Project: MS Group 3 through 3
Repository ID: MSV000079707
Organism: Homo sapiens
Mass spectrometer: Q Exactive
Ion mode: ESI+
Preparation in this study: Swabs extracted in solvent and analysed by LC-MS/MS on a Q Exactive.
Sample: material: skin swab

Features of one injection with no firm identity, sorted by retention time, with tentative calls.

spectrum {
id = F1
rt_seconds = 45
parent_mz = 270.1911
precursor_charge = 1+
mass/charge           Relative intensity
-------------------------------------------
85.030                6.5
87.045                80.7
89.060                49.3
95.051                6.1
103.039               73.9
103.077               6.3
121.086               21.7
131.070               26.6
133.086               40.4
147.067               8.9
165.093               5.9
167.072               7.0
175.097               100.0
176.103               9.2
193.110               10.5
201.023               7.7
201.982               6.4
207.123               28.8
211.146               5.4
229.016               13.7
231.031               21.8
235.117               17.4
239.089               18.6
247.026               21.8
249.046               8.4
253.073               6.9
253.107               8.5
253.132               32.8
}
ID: Ion C11H28NO6+, likely [M+NH4]+ of C11H24O6; structure open. This scan alone may not settle the call.
Peak formulas, by exact mass: 87.045: C4H7O2+ loss of C7H21NO4 | 89.060: C4H9O2+ loss of C7H19NO4 | 103.039: C4H7O3+ loss of C7H21NO3 | 121.086: C5H13O3+ loss of C6H15NO3 | 131.070: C6H11O3+ loss of C5H17NO3 | 175.097: C8H15O4+ loss of C3H13NO2 | 207.123: C9H19O5+ loss of C2H9NO

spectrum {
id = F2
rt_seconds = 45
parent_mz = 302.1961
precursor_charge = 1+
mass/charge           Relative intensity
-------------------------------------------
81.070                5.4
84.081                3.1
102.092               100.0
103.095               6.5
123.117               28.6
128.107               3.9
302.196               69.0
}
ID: [M+H]+ of C15H27NO5; best candidate, uncertain: CC1(C)CC(OC(=O)CCC(=O)O)CC(C)(C)N1CCO.
Structure candidates for C15H27NO5 [M+H]+, most likely first: 0.66 CC1(C)CC(OC(=O)CCC(=O)O)CC(C)(C)N1CCO | 0.05 CC1(C)CC(O)CC(C)(C)N1CCOC(=O)CCC(=O)O | 0.04 CCON1C(C)(C)CC(OC(=O)CCC(=O)O)CC1(C)C | 0.03 CC(O)N1C(C)(C)CC(OC(=O)CCC(=O)O)CC1(C)C | 0.22 none of these
Peak formulas, by exact mass: 81.070: C6H9+ | 102.092: C5H12NO+ | 123.117: C9H15+ loss of C6H13NO5 | 302.196: precursor

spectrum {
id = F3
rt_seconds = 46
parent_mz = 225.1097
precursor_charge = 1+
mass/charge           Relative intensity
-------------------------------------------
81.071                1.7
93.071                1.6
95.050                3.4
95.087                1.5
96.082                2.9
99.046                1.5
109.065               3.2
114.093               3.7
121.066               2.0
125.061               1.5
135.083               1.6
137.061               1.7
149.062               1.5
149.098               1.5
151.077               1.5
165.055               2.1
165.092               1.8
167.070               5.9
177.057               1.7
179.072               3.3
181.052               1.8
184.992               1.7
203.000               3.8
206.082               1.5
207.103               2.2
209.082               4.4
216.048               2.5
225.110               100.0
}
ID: Tentative composition C10H18NaO4+. This scan alone may not settle the call.

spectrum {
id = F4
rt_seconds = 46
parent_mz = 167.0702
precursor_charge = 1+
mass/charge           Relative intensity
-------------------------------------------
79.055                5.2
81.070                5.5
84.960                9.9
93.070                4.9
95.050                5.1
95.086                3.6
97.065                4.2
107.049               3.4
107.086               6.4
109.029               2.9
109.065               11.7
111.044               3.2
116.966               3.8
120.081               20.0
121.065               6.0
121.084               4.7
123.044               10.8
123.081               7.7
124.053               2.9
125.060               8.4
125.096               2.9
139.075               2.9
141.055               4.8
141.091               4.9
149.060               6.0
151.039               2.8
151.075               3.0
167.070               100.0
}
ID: Losses from the precursor: H2O to 149.060, C2H2O to 125.060, CO2 to 123.081, CH2O2 to 121.065. Low-mass fragments fit 125.060 C7H9O2+, 123.081 C8H11O+, 123.044 C7H7O2+, 121.065 C8H9O+, 111.044 C6H7O2+, 109.065 C7H9O+, 109.029 C6H5O2+, 107.086 C8H11+, 107.049 C7H7O+, 97.065 C6H9O+, 95.086 C7H11+, 95.050 C6H7O+, 93.070 C7H9+, 81.070 C6H9+, 79.055 C6H7+.

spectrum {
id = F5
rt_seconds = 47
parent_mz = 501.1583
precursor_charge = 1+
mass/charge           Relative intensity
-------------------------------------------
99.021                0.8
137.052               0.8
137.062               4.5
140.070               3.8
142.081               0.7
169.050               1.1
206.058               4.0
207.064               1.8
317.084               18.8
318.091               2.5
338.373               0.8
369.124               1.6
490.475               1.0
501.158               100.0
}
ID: Tentatively COc1cc(OC)c(OC2OC(COC3OCC(O)(CO)C3O)C(O)C(O)C2O)c(OC)c1 or a related isomer (C20H30O13, [M+Na]+).
Peak formulas, by exact mass: 169.050: C8H9O4+ | 206.058: C11H10O4+• | 317.084: C11H18NaO9+ loss of C9H12O4 | 501.158: precursor

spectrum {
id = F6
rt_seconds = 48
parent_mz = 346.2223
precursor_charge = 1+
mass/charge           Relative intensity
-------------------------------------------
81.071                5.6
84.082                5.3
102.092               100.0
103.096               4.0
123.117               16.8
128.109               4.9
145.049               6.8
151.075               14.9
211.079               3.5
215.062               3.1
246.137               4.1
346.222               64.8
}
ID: Tentative composition C17H32NO6+. This spectrum alone may not be enough to confirm it.
Structure candidates for C17H31NO6 [M+H]+, most likely first: 0.12 CC1(C)CC(O)CC(C)(C)N1CCOC(=O)CCC(=O)OCCO (in silico) | 0.04 COC(=O)CC(OCCN1C(C)(C)CC(O)CC1(C)C)C(=O)OC | 0.84 none of these
Peak formulas, by exact mass: 81.071: C6H9+ | 102.092: C5H12NO+ | 123.117: C9H15+ | 145.049: C6H9O4+ | 151.075: C9H11O2+ loss of C8H21NO4 | 346.222: precursor

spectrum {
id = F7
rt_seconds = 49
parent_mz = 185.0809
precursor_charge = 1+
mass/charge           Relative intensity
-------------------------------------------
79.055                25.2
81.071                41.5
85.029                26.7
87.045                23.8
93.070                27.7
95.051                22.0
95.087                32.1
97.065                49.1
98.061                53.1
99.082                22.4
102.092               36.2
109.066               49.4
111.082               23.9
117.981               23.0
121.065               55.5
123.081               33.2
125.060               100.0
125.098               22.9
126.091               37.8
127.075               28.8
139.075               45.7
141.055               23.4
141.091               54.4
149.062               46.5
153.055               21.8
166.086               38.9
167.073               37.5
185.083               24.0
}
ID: Ion C9H13O4+, likely [M+H]+ of C9H12O4; structure open.

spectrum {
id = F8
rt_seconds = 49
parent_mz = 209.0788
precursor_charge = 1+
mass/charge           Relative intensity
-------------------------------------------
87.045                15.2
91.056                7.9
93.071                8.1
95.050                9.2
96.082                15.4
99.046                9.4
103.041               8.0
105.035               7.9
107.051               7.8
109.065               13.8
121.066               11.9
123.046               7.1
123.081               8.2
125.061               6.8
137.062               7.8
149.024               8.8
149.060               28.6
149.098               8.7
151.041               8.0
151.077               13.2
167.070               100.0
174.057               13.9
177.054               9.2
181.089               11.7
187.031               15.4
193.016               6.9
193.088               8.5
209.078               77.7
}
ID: Tentative composition C9H14NaO4+. This scan alone may not settle the call.
Peak formulas, by exact mass: 87.045: C4H7O2+ loss of C5H7NaO2 | 95.050: C6H7O+ loss of C3H7NaO3 | 109.065: C7H9O+ loss of C2H5NaO3 | 123.081: C8H11O+ loss of CH3NaO3 | 149.060: C9H9O2+ loss of H5NaO2 | 167.070: C9H11O3+ loss of H3NaO | 209.078: precursor

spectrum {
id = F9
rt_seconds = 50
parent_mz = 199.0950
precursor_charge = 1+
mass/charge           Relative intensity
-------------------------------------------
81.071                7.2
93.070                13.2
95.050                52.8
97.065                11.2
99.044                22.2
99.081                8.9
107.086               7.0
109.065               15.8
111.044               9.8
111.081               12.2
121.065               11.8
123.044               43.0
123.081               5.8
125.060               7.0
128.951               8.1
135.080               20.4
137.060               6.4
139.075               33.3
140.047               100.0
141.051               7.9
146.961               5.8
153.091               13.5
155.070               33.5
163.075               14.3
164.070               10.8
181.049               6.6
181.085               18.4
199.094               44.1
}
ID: Losses from the precursor: H2O to 181.085, 2 H2O to 163.075, CH2O2 to 153.091. Low-mass fragments fit 123.081 C8H11O+, 123.044 C7H7O2+, 121.065 C8H9O+, 111.081 C7H11O+, 111.044 C6H7O2+, 109.065 C7H9O+, 107.086 C8H11+, 99.081 C6H11O+, 99.044 C5H7O2+, 95.050 C6H7O+, 93.070 C7H9+.

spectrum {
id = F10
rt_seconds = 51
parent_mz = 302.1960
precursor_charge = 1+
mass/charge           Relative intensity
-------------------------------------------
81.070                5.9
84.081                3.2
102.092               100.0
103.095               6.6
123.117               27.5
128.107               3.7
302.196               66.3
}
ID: [M+H]+ of C15H27NO5; best candidate, uncertain: CC1(C)CC(OC(=O)CCC(=O)O)CC(C)(C)N1CCO.
Structure candidates for C15H27NO5 [M+H]+, most likely first: 0.66 CC1(C)CC(OC(=O)CCC(=O)O)CC(C)(C)N1CCO | 0.05 CC1(C)CC(O)CC(C)(C)N1CCOC(=O)CCC(=O)O | 0.04 CCON1C(C)(C)CC(OC(=O)CCC(=O)O)CC1(C)C | 0.03 CC(O)N1C(C)(C)CC(OC(=O)CCC(=O)O)CC1(C)C | 0.22 none of these
Peak formulas, by exact mass: 81.070: C6H9+ | 102.092: C5H12NO+ | 123.117: C9H15+ loss of C6H13NO5 | 302.196: precursor

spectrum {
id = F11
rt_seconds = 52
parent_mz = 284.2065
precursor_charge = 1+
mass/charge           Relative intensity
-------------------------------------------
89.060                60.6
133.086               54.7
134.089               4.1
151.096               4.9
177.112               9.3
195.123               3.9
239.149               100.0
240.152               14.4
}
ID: [M+NH4]+ of C12H26O6; best candidate, uncertain: 3,6,9,12,15-Pentaoxaheptadecan-1-ol, CCOCCOCCOCCOCCOCCO. Likely class: Organooxygen compounds.
Structure candidates for C12H26O6 [M+NH4]+, most likely first: 0.55 3,6,9,12,15-Pentaoxaheptadecan-1-ol, CCOCCOCCOCCOCCOCCO | 0.45 none of these
Peak formulas, by exact mass: 89.060: C4H9O2+ loss of C8H21NO4 | 151.096: C6H15O4+ loss of C6H15NO2 | 239.149: C10H23O6+ loss of C2H7N

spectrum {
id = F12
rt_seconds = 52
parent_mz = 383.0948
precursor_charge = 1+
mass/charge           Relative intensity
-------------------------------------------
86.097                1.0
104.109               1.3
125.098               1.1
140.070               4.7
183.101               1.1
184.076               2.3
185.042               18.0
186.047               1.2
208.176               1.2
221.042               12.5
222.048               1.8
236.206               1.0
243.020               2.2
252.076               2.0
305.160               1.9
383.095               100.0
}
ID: [M+Na]+ of C15H20O10; probably COc1cc(C(=O)OC2OC(CO)C(O)C(O)C2O)cc(O)c1OC or a near isomer.
Structure candidates for C15H20O10 [M+Na]+, most likely first: 0.11 Benzoic acid + 1O, 2MeO, O-Hex, COc1cc(C(=O)OC2OC(CO)C(O)C(O)C2O)cc(OC)c1O | 0.10 Glucosyringic acid, COc1cc(C(=O)O)cc(OC)c1OC1OC(CO)C(O)C(O)C1O | 0.06 COc1cc(C(=O)OC2OC(CO)C(O)C(O)C2O)cc(O)c1OC | 0.73 none of these
Peak formulas, by exact mass: 183.101: C10H15O3+ loss of C5H5NaO7 | 185.042: C6H10NaO5+ loss of C9H10O5 | 221.042: C9H10NaO5+ loss of C6H10O5 | 383.095: precursor

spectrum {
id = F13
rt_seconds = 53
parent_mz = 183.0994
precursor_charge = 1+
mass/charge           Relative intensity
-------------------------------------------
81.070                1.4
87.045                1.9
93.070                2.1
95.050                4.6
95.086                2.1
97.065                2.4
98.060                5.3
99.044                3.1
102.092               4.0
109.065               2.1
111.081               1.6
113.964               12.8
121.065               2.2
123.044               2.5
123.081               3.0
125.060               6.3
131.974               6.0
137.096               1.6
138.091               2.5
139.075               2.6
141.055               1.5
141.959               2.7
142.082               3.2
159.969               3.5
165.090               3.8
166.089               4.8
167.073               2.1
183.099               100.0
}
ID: Losses from the precursor: H2O to 165.090. Low-mass fragments fit 125.060 C7H9O2+, 123.044 C7H7O2+, 111.081 C7H11O+, 109.065 C7H9O+, 102.092 C5H12NO+, 87.045 C4H7O2+.

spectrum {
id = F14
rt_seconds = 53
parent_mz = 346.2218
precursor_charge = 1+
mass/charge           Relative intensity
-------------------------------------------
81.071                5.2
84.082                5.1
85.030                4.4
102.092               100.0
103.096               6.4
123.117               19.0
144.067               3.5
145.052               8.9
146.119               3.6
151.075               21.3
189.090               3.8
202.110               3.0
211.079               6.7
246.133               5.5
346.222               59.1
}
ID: Ion C17H32NO6+, likely [M+H]+ of C17H31NO6; structure open. This scan alone may not settle the call.
Structure candidates for C17H31NO6 [M+H]+, most likely first: 0.14 CC1(C)CC(OC(=O)CCC(=O)OCCO)CC(C)(C)N1CCO (in silico) | 0.05 CC1(C)CC(OCCOC(=O)CCC(=O)O)CC(C)(C)N1CCO (in silico) | 0.81 none of these
Peak formulas, by exact mass: 102.092: C5H12NO+ | 123.117: C9H15+ | 151.075: C9H11O2+ loss of C8H21NO4 | 246.133: C11H20NO5+ loss of C6H12O | 346.222: precursor

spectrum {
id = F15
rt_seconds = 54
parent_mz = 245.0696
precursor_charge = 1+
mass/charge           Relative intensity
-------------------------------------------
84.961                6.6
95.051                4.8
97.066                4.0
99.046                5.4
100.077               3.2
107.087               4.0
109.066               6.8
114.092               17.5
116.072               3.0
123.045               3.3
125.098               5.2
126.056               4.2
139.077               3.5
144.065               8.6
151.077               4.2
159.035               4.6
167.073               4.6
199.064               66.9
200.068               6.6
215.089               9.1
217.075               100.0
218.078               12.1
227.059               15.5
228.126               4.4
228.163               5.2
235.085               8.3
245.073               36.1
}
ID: Likely metal adduct ion.

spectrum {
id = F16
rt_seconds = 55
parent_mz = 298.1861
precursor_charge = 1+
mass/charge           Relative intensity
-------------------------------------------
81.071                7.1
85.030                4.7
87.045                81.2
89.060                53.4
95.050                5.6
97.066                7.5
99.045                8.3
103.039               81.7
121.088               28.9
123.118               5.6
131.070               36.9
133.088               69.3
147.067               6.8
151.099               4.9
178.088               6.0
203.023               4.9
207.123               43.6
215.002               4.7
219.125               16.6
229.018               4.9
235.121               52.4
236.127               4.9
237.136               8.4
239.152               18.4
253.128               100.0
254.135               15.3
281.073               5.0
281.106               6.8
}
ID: Tentative composition C12H28NO7+.
Peak formulas, by exact mass: 87.045: C4H7O2+ | 89.060: C4H9O2+ | 103.039: C4H7O3+ loss of C8H21NO4 | 131.070: C6H11O3+ loss of C6H17NO4 | 207.123: C9H19O5+ loss of C3H9NO2 | 253.128: C10H21O7+ loss of C2H7N

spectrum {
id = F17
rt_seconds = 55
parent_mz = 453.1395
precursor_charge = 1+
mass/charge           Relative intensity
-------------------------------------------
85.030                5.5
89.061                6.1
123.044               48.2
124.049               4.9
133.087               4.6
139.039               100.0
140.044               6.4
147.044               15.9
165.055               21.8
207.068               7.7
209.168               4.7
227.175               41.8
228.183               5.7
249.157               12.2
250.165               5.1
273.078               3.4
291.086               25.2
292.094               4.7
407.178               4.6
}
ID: Tentatively Catechin-5-O-glucoside, OCC1OC(Oc2cc(O)cc3c2CC(O)C(c2ccc(O)c(O)c2)O3)C(O)C(O)C1O or a related isomer (C21H24O11, [M+H]+).
Structure candidates for C21H24O11 [M+H]+, most likely first: 0.20 Catechin-5-O-glucoside, OCC1OC(Oc2cc(O)cc3c2CC(O)C(c2ccc(O)c(O)c2)O3)C(O)C(O)C1O | 0.18 Catechin 7-O-glucopyranoside, OCC1OC(Oc2cc(O)c3c(c2)OC(c2ccc(O)c(O)c2)C(O)C3)C(O)C(O)C1O | 0.08 Catechin 3-O-glucose, OCC1OC(OC2Cc3c(O)cc(O)cc3OC2c2ccc(O)c(O)c2)C(O)C(O)C1O | 0.05 OCC1OC(CO)(OC2Cc3c(O)cc(O)cc3OC2c2ccc(O)c(O)c2)C(O)C1O | 0.05 Catechin 3'-glucoside, OCC1OC(Oc2cc(C3Oc4cc(O)cc(O)c4CC3O)ccc2O)C(O)C(O)C1O | 0.44 none of these
Peak formulas, by exact mass: 123.044: C7H7O2+ | 139.039: C7H7O3+ | 147.044: C9H7O2+ | 165.055: C9H9O3+ | 291.086: C15H15O6+ loss of C6H10O5

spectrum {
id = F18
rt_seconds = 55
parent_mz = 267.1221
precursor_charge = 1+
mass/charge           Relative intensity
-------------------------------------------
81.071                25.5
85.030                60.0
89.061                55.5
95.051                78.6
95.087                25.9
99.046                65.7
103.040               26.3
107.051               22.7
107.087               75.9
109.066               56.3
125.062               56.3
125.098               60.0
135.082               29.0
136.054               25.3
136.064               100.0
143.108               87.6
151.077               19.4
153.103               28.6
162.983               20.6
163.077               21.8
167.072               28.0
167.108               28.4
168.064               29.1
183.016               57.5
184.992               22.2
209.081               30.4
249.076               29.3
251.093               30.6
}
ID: Unknown.

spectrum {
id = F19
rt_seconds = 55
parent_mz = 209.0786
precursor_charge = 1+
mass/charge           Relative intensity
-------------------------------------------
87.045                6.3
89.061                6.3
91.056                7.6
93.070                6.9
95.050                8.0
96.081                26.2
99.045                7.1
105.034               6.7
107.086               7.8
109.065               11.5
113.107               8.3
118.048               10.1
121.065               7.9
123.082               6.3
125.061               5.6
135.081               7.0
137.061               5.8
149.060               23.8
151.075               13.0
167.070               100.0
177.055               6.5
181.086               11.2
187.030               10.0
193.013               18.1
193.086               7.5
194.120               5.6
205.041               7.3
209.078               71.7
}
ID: Tentative composition C9H14NaO4+. This scan alone may not settle the call.
Peak formulas, by exact mass: 93.070: C7H9+ loss of C2H5NaO4 | 95.050: C6H7O+ loss of C3H7NaO3 | 99.045: C5H7O2+ loss of C4H7NaO2 | 105.034: C7H5O+ loss of C2H9NaO3 | 107.086: C8H11+ loss of CH3NaO4 | 109.065: C7H9O+ loss of C2H5NaO3 | 121.065: C8H9O+ loss of CH5NaO3 | 135.081: C9H11O+ loss of H3NaO3 | 149.060: C9H9O2+ loss of H5NaO2 | 151.075: C9H11O2+ loss of H3NaO2 | 167.070: C9H11O3+ loss of H3NaO | 209.078: precursor
